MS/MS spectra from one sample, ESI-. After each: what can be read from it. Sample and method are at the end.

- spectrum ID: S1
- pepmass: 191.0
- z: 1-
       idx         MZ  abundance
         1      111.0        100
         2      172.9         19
Ion formula probably C6H7O7-. A better scan would help confirm this. It comes off at 564 s. Collision energy 35.

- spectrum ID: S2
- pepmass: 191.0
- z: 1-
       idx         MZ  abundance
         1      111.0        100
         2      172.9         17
Reads as inorganic or metal-containing ion. A better scan would help confirm this. It comes off at 566 s. Collision energy 35.

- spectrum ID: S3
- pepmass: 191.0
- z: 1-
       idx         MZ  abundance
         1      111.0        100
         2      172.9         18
Ion formula C6H7O7-; adduct and structure open. A better scan would help confirm this. It comes off at 568 s. Collision energy 35.

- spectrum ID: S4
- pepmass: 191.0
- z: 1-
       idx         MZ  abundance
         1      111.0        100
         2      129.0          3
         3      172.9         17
C6H7O7-; most likely C6H8O7 as [M-H]-. No structure assigned. A better scan would help confirm this. It comes off at 569 s. Collision energy 35.
Ranked candidates for C6H8O7 [M-H]-: Citric acid, O=C(O)CC(O)(CC(=O)O)C(=O)O (0.29); Isocitric acid, O=C(O)CC(C(=O)O)C(O)C(=O)O (0.03); 2-(dioxiran-3-ylmethyl)-2-hydroxybutanedioic acid, O=C(O)CC(O)(CC1OO1)C(=O)O (0.03); something else (0.65)

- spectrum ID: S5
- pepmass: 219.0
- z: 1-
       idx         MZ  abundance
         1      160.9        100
Ion formula C8H5Cl2O3-; adduct and structure open. A better scan would help confirm this. It comes off at 570 s. Collision energy 35.

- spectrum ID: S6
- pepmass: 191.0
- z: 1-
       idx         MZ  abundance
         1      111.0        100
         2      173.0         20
Ion formula C6H7O7-; adduct and structure open. A better scan would help confirm this. It comes off at 571 s. Collision energy 35.

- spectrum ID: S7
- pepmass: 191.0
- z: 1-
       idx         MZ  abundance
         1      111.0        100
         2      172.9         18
Reads as inorganic or metal-containing ion. It comes off at 573 s. Collision energy 35.

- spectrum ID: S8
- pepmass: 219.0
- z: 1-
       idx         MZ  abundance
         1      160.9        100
Ion formula probably C8H5Cl2O3-. It comes off at 573 s. Collision energy 35.

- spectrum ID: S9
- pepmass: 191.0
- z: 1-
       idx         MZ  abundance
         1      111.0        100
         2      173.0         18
Reads as inorganic or metal-containing ion. A better scan would help confirm this. It comes off at 575 s. Collision energy 35.

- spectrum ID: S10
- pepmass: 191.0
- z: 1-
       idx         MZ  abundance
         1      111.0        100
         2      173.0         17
Ion formula probably C6H7O7-. A better scan would help confirm this. It comes off at 576 s. Collision energy 35.

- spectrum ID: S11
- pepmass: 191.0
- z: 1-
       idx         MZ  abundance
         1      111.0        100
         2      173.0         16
Ion formula probably C6H7O7-. It comes off at 578 s. Collision energy 35.

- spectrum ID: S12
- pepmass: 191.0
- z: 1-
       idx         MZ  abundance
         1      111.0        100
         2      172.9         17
Reads as inorganic or metal-containing ion. It comes off at 580 s. Collision energy 35.

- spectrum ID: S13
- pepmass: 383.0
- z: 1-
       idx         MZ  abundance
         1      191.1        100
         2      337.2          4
Ion formula C12H15O14-; adduct and structure open. Another ion of the same compound would help confirm this. It comes off at 580 s. Collision energy 35.

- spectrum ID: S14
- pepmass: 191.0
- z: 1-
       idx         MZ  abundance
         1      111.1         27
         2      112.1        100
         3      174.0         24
Ion formula C6H7O7-; adduct and structure open. A better scan would help confirm this. It comes off at 581 s. Collision energy 35.

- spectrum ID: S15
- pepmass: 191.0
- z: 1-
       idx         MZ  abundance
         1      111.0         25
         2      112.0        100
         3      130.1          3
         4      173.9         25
Ion formula probably C6H7O7-. A better scan would help confirm this. It comes off at 582 s. Collision energy 35.

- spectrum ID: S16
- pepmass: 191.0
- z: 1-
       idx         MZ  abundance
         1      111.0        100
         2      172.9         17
Reads as inorganic or metal-containing ion. It comes off at 583 s. Collision energy 35.

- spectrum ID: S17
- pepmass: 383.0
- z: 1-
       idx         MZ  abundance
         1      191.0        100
Ion formula probably C12H15O14-. Another ion of the same compound would help confirm this. It comes off at 583 s. Collision energy 35.

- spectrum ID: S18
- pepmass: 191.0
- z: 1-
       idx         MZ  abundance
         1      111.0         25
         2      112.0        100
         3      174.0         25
Ion formula probably C6H7O7-. A better scan would help confirm this. It comes off at 584 s. Collision energy 35.

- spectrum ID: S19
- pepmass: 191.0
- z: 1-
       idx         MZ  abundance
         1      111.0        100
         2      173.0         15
Ion formula probably C6H7O7-. A better scan would help confirm this. It comes off at 585 s. Collision energy 35.

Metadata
Listed for the study as a whole: Jatropha curcas, blank sample
MS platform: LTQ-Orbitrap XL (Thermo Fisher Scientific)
Run details: isolate: KDRI2022_SE15_JC0004; dev stage: stage 4; organism: Jatropha curcas; tissue: fruit
Project: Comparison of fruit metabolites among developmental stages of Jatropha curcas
